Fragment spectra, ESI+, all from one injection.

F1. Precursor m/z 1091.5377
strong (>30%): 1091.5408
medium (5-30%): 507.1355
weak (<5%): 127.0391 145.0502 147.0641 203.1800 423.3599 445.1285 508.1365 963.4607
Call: [M+Na]+ of C54H84O21; a weak lead is Soyasaponin bg, CC1=C(O)C(=O)CC(OC2CC(C)(C)CC3C4=CCC5C6(C)CCC(OC7OC(C(=O)O)C(O)C(O)C7OC7OC(CO)C(O)C(O)C7OC7OC(C)C(O)C(O)C7O)C(C)(CO)C6CCC5(C)C4(C)CCC23C)O1 or something close to it. Class: Prenol lipids. RT = 5.9 min.
Candidates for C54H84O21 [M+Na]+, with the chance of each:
- Soyasaponin bg, CC1=C(O)C(=O)CC(OC2CC(C)(C)CC3C4=CCC5C6(C)CCC(OC7OC(C(=O)O)C(O)C(O)C7OC7OC(CO)C(O)C(O)C7OC7OC(C)C(O)C(O)C7O)C(C)(CO)C6CCC5(C)C4(C)CCC23C)O1: 69%
- other: 31%
Peak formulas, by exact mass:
- 1091.5408 = C54H84NaO21+ (precursor)
- 445.1285 = C26H21O7+
- 423.3599 = C28H48NaO+
- 203.1800 = C15H23+
- 147.0641 = C6H11O4+
- 145.0502 = C6H9O4+
- 127.0391 = C6H7O3+

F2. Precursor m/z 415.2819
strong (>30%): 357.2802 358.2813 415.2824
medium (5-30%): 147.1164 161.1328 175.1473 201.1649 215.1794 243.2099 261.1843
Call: The ion is C24H40NaO4+. RT = 5.9 min

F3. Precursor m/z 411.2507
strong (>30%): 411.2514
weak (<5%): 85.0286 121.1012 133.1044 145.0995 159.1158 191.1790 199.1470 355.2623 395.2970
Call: Ion formula probably C24H36NaO4+. RT = 6.1 min.
Candidates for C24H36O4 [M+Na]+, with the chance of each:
- 7alpha-hydroxy-3-oxochol-4-en-24-oate, CC(CCC(=O)O)C1CCC2C3C(O)CC4=CC(=O)CCC4(C)C3CCC12C: 9%
- 3beta-Hydroxy-7-oxochol-5-en-24-oic Acid, CC(CCC(=O)O)C1CCC2C3C(=O)C=C4CC(O)CCC4(C)C3CCC12C: 3%
- 3alpha,12alpha-Dihydroxy-5beta-chola-7,14-dien-24-oic Acid, CC(CCC(=O)O)C1CC=C2C3=CCC4CC(O)CCC4(C)C3CC(O)C21C: 3%
- other: 85%
Peak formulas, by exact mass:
- 411.2514 = C24H36NaO4+ (precursor)
- 199.1470 = C15H19+
- 191.1790 = C14H23+
- 159.1158 = C12H15+
- 121.1012 = C9H13+
- 85.0286 = C4H5O2+

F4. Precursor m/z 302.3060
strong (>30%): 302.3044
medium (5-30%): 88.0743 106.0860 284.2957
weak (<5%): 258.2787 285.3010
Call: The ion is C18H40NO2+. RT = 6.1 min

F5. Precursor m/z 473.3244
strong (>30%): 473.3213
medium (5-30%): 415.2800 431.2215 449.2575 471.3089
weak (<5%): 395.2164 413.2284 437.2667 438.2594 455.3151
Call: The ion is C27H46NaO5+. A better scan would help confirm this. RT = 6.4 min

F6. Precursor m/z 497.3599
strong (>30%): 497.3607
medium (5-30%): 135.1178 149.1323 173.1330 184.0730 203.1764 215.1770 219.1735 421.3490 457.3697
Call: Low-mass fragments fit 149.1323 C11H17+. No confident formula. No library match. RT = 6.7 min

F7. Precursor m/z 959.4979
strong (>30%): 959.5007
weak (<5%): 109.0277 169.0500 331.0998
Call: Ion C49H76NaO17+, likely [M+Na]+ of C49H76O17; structure open. This ion alone may not settle the call. RT = 6.9 min.
Peak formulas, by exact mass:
- 959.5007 = C49H76NaO17+ (precursor)
- 331.0998 = C12H20NaO9+
- 169.0500 = C8H9O4+
- 109.0277 = C6H5O2+

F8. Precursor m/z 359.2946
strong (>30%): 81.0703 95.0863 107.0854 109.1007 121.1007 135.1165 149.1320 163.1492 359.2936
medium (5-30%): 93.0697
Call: Tentatively Lithocholic acid, CC(CCC(=O)O)C1CCC2C3CCC4CC(O)CCC4(C)C3CCC12C (C24H40O3, [M+H-H2O]+). Class: Steroids and steroid derivatives. RT = 7.2 min.
Candidates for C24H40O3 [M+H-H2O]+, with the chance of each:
- Lithocholic acid, CC(CCC(=O)O)C1CCC2C3CCC4CC(O)CCC4(C)C3CCC12C: 60%
- CC(CCC(=O)O)C1CCC2C3CCC4CCCC(O)C4(C)C3CCC12C: 4%
- 7alpha-Hydroxy-5beta-cholan-24-oic Acid, CC(CCC(=O)O)C1CCC2C3C(O)CC4CCCCC4(C)C3CCC12C: 3%
- other: 33%
Peak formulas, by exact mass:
- 359.2936 = C24H39O2+ (precursor)
- 149.1320 = C11H17+
- 135.1165 = C10H15+
- 121.1007 = C9H13+
- 109.1007 = C8H13+
- 107.0854 = C8H11+
- 95.0863 = C7H11+
- 93.0697 = C7H9+
- 81.0703 = C6H9+

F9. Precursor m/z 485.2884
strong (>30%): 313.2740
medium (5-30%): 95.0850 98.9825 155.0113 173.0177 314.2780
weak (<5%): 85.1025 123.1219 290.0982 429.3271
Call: A weak lead: LPG 16:0, C22H45O9P, [M+H]+. A better scan would help confirm this. RT = 7.4 min.
Peak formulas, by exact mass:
- 313.2740 = C19H37O3+
- 95.0850 = C7H11+

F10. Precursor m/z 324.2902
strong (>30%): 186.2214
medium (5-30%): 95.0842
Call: Ion formula probably C20H38NO2+. RT = 7.5 min.
Peak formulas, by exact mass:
- 186.2214 = C12H28N+

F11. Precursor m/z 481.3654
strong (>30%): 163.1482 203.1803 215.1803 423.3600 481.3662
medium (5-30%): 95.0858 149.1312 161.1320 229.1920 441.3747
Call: Ion C30H50NaO3+, likely [M+Na]+ of C30H50O3; structure open. RT = 7.6 min.
Peak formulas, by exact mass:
- 481.3662 = C30H50NaO3+ (precursor)
- 423.3600 = C28H48NaO+
- 163.1482 = C12H19+
- 161.1320 = C12H17+
- 95.0858 = C7H11+

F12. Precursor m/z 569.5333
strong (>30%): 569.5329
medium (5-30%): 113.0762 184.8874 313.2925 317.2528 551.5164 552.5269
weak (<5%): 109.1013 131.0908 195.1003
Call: Likely inorganic or metal-containing ion. A better scan would help confirm this. RT = 8.6 min

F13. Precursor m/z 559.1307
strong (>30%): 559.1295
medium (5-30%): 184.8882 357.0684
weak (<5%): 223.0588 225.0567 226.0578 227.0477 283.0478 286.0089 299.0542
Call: Likely siloxane background ion. A better scan would help confirm this. RT = 8.7 min

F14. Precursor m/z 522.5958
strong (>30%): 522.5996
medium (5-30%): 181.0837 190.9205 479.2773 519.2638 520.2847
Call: Ion formula probably C36H76N+. A better scan would help confirm this. RT = 9.0 min

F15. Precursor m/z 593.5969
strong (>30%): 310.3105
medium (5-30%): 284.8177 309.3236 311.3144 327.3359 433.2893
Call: Likely CCCCCCCCCCCCCCCCCC(=O)NCCNC(=O)CCCCCCCCCCCCCCCCC or a close isomer (C38H76N2O2, [M+H]+). Class: Fatty Acyls. RT = 9.4 min.
Candidates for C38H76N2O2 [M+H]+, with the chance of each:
- CCCCCCCCCCCCCCCCCC(=O)NCCNC(=O)CCCCCCCCCCCCCCCCC: 75%
- other: 25%
Peak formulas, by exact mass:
- 327.3359 = C20H43N2O+
- 310.3105 = C20H40NO+

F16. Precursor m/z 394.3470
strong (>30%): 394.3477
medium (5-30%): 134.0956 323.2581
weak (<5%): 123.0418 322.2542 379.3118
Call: [M+H]+ of C28H43N, probably DODPA, CC(C)(C)CC(C)(C)c1ccc(Nc2ccc(C(C)(C)CC(C)(C)C)cc2)cc1. Class: Benzene and substituted derivatives. RT = 10.1 min.
Candidates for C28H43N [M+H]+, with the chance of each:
- DODPA, CC(C)(C)CC(C)(C)c1ccc(Nc2ccc(C(C)(C)CC(C)(C)C)cc2)cc1: 77%
- CCC(C)CC(C)(C)c1ccc(Nc2ccc(C(C)(C)CC(C)(C)C)cc2)cc1: 4%
- other: 19%
Peak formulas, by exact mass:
- 394.3477 = C28H44N+ (precursor)
- 134.0956 = C9H12N+

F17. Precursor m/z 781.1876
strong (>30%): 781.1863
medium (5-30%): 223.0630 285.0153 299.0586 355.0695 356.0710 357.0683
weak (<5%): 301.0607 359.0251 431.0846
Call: No confident formula. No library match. RT = 10.1 min

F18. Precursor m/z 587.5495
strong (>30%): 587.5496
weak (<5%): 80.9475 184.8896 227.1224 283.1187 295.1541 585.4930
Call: The ion is C36H72N2NaO2+. This ion alone may not settle the call. RT = 10.2 min

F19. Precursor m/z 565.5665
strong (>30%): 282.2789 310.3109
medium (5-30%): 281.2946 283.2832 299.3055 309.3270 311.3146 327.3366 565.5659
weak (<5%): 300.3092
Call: Likely N-[2-(hexadecanoylamino)ethyl]octadecanamide, CCCCCCCCCCCCCCCCCC(=O)NCCNC(=O)CCCCCCCCCCCCCCC or a close isomer (C36H72N2O2, [M+H]+). Class: Fatty Acyls. RT = 10.3 min.
Candidates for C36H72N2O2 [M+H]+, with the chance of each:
- N-[2-(hexadecanoylamino)ethyl]octadecanamide, CCCCCCCCCCCCCCCCCC(=O)NCCNC(=O)CCCCCCCCCCCCCCC: 73%
- other: 27%
Peak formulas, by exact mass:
- 565.5659 = C36H73N2O2+ (precursor)
- 327.3366 = C20H43N2O+
- 310.3109 = C20H40NO+
- 309.3270 = C20H41N2+
- 299.3055 = C18H39N2O+
- 282.2789 = C18H36NO+
- 281.2946 = C18H37N2+

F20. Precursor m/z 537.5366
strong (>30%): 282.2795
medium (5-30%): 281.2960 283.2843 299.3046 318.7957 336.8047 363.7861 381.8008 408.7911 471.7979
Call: [M+H]+ of C34H68N2O2; a weak lead is N-[2-(hexadecanoylamino)ethyl]hexadecanamide, CCCCCCCCCCCCCCCC(=O)NCCNC(=O)CCCCCCCCCCCCCCC or something close to it. Class: Fatty Acyls. RT = 10.3 min.
Candidates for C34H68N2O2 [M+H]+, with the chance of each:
- N-[2-(hexadecanoylamino)ethyl]hexadecanamide, CCCCCCCCCCCCCCCC(=O)NCCNC(=O)CCCCCCCCCCCCCCC: 67%
- other: 33%
Peak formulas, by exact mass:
- 299.3046 = C18H39N2O+
- 282.2795 = C18H36NO+

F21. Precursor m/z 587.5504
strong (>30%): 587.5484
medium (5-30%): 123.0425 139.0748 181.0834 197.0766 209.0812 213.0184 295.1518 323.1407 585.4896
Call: Ion formula probably C36H72N2NaO2+. This ion alone may not settle the call. RT = 10.7 min

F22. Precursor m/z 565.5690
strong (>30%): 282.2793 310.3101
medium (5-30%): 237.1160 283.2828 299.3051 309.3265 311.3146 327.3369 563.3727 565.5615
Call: Ion formula probably C36H73N2O2+. This spectrum alone may not be enough to confirm it. RT = 10.8 min.
Candidates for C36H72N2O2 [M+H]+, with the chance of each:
- N-[2-(hexadecanoylamino)ethyl]octadecanamide, CCCCCCCCCCCCCCCCCC(=O)NCCNC(=O)CCCCCCCCCCCCCCC: 10%
- CCCCCCCCCCCCCCCC(=O)NCCN(CC)C(=O)CCCCCCCCCCCCCCC (in silico): 4%
- other: 86%
Peak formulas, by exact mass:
- 565.5615 = C36H73N2O2+ (precursor)
- 327.3369 = C20H43N2O+
- 310.3101 = C20H40NO+
- 309.3265 = C20H41N2+
- 299.3051 = C18H39N2O+
- 282.2793 = C18H36NO+

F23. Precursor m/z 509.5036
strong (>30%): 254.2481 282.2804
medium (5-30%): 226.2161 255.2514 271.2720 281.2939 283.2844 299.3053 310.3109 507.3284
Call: The ion is C32H65N2O2+. A better scan would help confirm this. RT = 10.9 min

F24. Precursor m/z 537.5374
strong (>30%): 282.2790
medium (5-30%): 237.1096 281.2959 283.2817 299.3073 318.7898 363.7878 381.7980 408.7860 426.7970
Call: [M+H]+ of C34H68N2O2; a weak lead is N-[2-(hexadecanoylamino)ethyl]hexadecanamide, CCCCCCCCCCCCCCCC(=O)NCCNC(=O)CCCCCCCCCCCCCCC or something close to it. RT = 10.9 min

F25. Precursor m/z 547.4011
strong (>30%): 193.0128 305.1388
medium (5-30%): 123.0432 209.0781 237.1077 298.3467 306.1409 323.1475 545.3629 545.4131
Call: Ion C33H55O6+, likely [M+H]+ of C33H54O6; structure open. Class: Benzene and substituted derivatives. RT = 11.0 min.
Candidates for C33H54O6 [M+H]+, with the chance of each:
- Tris(2-ethylhexyl)trimellitate, CCCCC(CC)COC(=O)c1ccc(C(=O)OCC(CC)CCCC)c(C(=O)OCC(CC)CCCC)c1: 27%
- trioctyl benzene-1,2,4-tricarboxylate, CCCCCCCCOC(=O)c1ccc(C(=O)OCCCCCCCC)c(C(=O)OCCCCCCCC)c1: 19%
- tris(6-methylheptyl) benzene-1,2,4-tricarboxylate, CC(C)CCCCCOC(=O)c1ccc(C(=O)OCCCCCC(C)C)c(C(=O)OCCCCCC(C)C)c1: 5%
- trioctan-2-yl benzene-1,2,4-tricarboxylate, CCCCCCC(C)OC(=O)c1ccc(C(=O)OC(C)CCCCCC)c(C(=O)OC(C)CCCCCC)c1: 4%
- other: 45%
Peak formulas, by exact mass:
- 323.1475 = C17H23O6+
- 305.1388 = C17H21O5+
- 193.0128 = C9H5O5+
- 123.0432 = C7H7O2+

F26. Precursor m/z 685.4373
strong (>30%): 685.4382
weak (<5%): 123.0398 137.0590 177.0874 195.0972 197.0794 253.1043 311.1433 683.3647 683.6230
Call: Ion formula probably C42H63NaO4P+. This ion alone may not settle the call. RT = 11.4 min

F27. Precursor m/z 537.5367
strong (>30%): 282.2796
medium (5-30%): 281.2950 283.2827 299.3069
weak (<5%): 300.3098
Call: [M+H]+ of C34H68N2O2; a weak lead is N-[2-(hexadecanoylamino)ethyl]hexadecanamide, CCCCCCCCCCCCCCCC(=O)NCCNC(=O)CCCCCCCCCCCCCCC or something close to it. Class: Fatty Acyls. A better scan would help confirm this. RT = 11.7 min.
Candidates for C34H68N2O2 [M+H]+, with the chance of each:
- N-[2-(hexadecanoylamino)ethyl]hexadecanamide, CCCCCCCCCCCCCCCC(=O)NCCNC(=O)CCCCCCCCCCCCCCC: 59%
- other: 41%
Peak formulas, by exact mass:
- 282.2796 = C18H36NO+
- 281.2950 = C18H37N2+

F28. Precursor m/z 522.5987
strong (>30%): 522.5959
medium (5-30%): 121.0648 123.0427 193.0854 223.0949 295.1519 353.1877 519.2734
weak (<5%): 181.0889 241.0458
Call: Ion formula probably C36H76N+. A better scan would help confirm this. RT = 11.7 min

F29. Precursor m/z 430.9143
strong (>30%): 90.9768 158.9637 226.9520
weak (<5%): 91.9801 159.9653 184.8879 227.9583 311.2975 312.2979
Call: Likely salt cluster ion: C6H6O12Na7+. RT = 12.2 min

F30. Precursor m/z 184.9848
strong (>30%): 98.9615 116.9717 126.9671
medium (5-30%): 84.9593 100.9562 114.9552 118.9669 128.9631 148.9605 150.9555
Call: Likely inorganic or metal-containing ion. RT = 12.3 min

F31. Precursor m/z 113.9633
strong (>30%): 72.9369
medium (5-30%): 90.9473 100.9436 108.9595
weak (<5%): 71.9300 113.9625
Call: Likely inorganic or metal-containing ion. RT = 12.4 min

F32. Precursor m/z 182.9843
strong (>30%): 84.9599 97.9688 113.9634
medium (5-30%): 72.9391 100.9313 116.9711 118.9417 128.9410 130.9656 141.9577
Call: Likely inorganic or metal-containing ion. RT = 12.4 min

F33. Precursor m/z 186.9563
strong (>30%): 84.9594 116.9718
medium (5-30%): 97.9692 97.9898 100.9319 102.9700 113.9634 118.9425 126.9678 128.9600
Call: Likely inorganic or metal-containing ion. RT = 12.5 min

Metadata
Source: Acinonyx jubatus
MS platform: maXis
Preparation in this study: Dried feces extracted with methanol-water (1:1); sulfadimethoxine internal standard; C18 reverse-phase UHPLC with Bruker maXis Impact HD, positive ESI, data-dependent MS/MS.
Sample: material: feces; method: C18 positive ESI maXis; health: healthy
Title: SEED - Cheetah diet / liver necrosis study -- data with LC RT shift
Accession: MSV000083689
